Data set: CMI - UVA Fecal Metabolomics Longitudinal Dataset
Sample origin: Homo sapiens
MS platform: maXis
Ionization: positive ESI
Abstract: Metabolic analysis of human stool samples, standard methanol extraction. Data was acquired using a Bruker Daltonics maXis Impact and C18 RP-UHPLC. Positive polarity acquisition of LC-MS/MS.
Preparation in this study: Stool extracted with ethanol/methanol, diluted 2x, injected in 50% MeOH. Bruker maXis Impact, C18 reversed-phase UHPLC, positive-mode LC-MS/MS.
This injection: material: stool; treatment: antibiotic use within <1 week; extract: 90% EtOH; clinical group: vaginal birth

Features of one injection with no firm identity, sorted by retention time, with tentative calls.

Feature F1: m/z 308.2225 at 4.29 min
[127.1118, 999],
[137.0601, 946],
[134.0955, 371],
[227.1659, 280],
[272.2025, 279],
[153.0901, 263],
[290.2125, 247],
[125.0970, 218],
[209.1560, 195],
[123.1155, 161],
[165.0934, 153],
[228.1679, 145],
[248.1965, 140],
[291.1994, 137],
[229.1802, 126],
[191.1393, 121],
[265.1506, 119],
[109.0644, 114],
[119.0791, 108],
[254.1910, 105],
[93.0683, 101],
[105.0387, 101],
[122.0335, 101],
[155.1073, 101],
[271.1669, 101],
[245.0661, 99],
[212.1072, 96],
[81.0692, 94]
Ion C18H30NO3+, likely [M+H]+ of C18H29NO3; structure open.
Possible structures for C18H29NO3 [M+H]+ (probability): N-[(4-hydroxy-3-methoxyphenyl)methyl]-7-methylnonanamide, CCC(C)CCCCCC(=O)NCc1ccc(O)c(OC)c1 0.14; 3-(4-hydroxy-3-methoxyphenyl)-N-octylpropanamide, CCCCCCCCNC(=O)CCc1ccc(O)c(OC)c1 0.11; N-[(3-ethoxy-4-methoxyphenyl)methyl]octanamide, CCCCCCCC(=O)NCc1ccc(OC)c(OCC)c1 0.05; n-vanillyldecanamide, CCCCCCCCCC(=O)NCc1ccc(O)c(OC)c1 0.04; something else 0.66
Peak formulas, by exact mass: 290.2125 C18H28NO2+ (loss of H2O); 254.1910 C18H24N+ (loss of 3 H2O); 229.1802 C13H25O3+ (loss of C5H5N); 227.1659 C16H21N+•; 155.1073 C9H15O2+; 153.0901 C9H13O2+; 137.0601 C8H9O2+; 134.0955 C9H12N+; 127.1118 C8H15O+; 123.1155 C9H15+; 109.0644 C7H9O+; 81.0692 C6H9+

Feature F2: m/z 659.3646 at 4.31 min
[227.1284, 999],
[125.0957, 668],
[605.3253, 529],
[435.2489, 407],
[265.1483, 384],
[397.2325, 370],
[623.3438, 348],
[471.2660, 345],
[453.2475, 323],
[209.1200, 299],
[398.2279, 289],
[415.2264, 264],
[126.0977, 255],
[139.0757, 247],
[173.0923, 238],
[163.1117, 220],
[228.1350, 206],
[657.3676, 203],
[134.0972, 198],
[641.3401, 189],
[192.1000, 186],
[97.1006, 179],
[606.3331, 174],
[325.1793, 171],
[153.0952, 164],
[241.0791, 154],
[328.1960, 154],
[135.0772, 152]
Best ion formula, uncertain: C33H55O13+. A better scan would help confirm this.

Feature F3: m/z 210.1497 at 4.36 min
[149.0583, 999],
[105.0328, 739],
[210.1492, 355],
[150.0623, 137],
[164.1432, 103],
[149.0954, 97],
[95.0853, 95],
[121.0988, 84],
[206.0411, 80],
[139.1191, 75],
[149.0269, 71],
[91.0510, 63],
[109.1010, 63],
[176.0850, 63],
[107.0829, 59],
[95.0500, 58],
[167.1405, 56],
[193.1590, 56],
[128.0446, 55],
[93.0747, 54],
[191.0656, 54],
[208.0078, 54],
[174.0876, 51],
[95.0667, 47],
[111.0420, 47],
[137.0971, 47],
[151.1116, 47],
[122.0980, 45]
Ion C12H20NO2+, likely [M+H]+ of C12H19NO2; structure open.
